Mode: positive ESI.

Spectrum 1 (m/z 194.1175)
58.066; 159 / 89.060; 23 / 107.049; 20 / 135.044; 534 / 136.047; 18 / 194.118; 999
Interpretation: [M]+ of C11H16NO2; best candidate, uncertain: (4-carboxyphenyl)methyl-trimethylazanium, C[N+](C)(C)Cc1ccc(C(=O)O)cc1. Eluted at 3.7 min.
Peaks: 194.118: C11H16NO2+ precursor; 135.044: C8H7O2+ loss of C3H9N; 58.066: C3H8N+
Chance of each structure for C11H16NO2 [M]+: (4-carboxyphenyl)methyl-trimethylazanium, C[N+](C)(C)Cc1ccc(C(=O)O)cc1 (0.58); (3-carboxyphenyl)methyl-trimethylazanium, C[N+](C)(C)Cc1cccc(C(=O)O)c1 (0.06); none of these (0.36)

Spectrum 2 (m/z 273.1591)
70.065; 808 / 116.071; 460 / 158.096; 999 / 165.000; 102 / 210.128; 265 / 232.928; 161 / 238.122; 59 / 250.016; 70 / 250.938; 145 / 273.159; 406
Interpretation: Tentative composition C16H21N2O2+. Eluted at 3.7 min.
Peaks: 273.159: C16H21N2O2+ precursor; 238.122: C16H16NO+ loss of H2O + NH3; 210.128: C15H16N+ loss of CH5NO2; 158.096: C11H12N+; 116.071: C5H10NO2+; 70.065: C4H8N+

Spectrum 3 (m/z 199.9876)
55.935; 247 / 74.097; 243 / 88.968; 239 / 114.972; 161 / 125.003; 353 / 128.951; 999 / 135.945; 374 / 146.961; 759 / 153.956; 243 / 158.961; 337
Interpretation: Reads as inorganic or metal-containing ion. Eluted at 3.7 min.

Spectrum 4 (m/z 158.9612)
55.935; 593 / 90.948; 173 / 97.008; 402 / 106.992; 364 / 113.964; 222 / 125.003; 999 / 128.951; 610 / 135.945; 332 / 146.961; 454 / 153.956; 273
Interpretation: Reads as inorganic or metal-containing ion. Eluted at 3.7 min.

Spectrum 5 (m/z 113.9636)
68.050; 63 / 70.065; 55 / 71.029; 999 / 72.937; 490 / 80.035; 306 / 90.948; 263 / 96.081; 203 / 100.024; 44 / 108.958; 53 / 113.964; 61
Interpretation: Reads as iron adduct ion (FeC2H4NO+). A better scan would help confirm this. Eluted at 3.7 min.

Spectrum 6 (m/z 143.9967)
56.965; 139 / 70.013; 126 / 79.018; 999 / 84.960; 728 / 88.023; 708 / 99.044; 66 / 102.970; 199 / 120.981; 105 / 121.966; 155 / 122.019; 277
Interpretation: Reads as inorganic or metal-containing ion. A better scan would help confirm this. Eluted at 3.7 min.

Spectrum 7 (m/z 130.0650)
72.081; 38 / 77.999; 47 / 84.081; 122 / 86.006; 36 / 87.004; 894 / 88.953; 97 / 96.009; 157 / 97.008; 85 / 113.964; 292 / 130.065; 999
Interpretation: Tentative composition C9H8N+. May be an in-source fragment. Much of the strong signal is not assigned to this ion. Eluted at 3.7 min.

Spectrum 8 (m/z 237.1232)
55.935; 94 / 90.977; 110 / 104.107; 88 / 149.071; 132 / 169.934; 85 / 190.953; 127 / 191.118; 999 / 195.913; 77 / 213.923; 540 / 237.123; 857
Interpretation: Tentative composition C12H17N2O3+. Eluted at 3.8 min.
Peaks: 237.123: C12H17N2O3+ precursor; 191.118: C11H15N2O+ loss of CH2O2; 149.071: C8H9N2O+ loss of C4H8O2
Chance of each structure for C12H16N2O3 [M+H]+: 4-methyl-2-(pyridine-3-carbonylamino)pentanoic acid, CC(C)CC(NC(=O)c1cccnc1)C(=O)O (0.39); C=C(CC(=O)O)c1cnc(CC(C)C)c(=O)[nH]1 (in silico) (0.03); none of these (0.58)

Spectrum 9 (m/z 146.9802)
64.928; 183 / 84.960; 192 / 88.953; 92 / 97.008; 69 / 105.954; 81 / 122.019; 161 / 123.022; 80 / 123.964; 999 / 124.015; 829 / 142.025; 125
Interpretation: Reads as inorganic or metal-containing ion. A better scan would help confirm this. Eluted at 3.8 min.

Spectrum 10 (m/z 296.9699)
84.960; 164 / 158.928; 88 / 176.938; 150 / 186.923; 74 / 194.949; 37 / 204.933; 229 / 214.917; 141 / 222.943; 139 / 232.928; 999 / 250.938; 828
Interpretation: Reads as inorganic or metal-containing ion. Eluted at 3.8 min.

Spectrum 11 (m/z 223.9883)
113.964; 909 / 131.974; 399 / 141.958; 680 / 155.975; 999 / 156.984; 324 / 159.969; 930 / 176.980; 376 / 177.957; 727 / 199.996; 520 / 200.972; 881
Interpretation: Reads as inorganic or metal-containing ion. Eluted at 3.8 min.

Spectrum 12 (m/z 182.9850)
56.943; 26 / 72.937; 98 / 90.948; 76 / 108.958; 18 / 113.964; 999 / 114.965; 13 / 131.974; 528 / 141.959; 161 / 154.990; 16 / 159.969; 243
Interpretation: Reads as inorganic or metal-containing ion. Eluted at 3.8 min.

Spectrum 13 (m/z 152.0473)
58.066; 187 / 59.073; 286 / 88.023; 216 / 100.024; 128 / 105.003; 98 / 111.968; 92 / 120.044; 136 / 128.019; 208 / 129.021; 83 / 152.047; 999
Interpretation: Tentative composition C6H11KNO+. Another ion of the same compound would help confirm this. Eluted at 3.8 min.

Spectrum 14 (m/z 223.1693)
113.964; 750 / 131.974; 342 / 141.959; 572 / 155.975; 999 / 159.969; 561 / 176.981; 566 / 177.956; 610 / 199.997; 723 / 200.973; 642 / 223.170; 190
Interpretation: Ion formula C14H23O2+; adduct and structure open. Another ion of the same compound would help confirm this. Much of the strong signal is not assigned to this ion. Eluted at 3.8 min.

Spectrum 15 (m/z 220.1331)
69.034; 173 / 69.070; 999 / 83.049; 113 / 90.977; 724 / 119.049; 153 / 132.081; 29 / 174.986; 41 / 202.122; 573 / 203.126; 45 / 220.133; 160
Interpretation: Likely formula C13H17NO2 ([M+H]+, ion C13H18NO2+). Eluted at 3.9 min.
Peaks: 220.133: C13H18NO2+ precursor; 202.122: C13H16NO+ loss of H2O; 119.049: C8H7O+; 83.049: C5H7O+; 69.070: C5H9+; 69.034: C4H5O+
